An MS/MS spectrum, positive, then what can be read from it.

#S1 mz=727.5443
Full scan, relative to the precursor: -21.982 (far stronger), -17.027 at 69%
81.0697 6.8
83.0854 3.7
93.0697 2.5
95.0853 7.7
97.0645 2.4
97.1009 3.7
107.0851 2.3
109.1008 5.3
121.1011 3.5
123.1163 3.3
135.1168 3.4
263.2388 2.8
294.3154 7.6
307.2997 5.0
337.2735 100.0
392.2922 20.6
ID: Probably PE O-34:1, C39H78NO7P, as [M+Na]+. What was isolated is the M+1 isotope of that ion. (p = 0.81). Retention time: 15.5 min. Energy setting: 30.

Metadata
Source: Caenorhabditis elegans
Acquired on: Thermo Orbitrap ID-X Tribrid
Method: positive mode lipidomics, C18
Genotype: osm-8(dr170) mutant
Medium: NGM plates with OP50, 51 mM NaCl
Time: day 1 adult
Material: whole worms (day 1 adults)
Run details: sample source: C.Elegans tissue
Study: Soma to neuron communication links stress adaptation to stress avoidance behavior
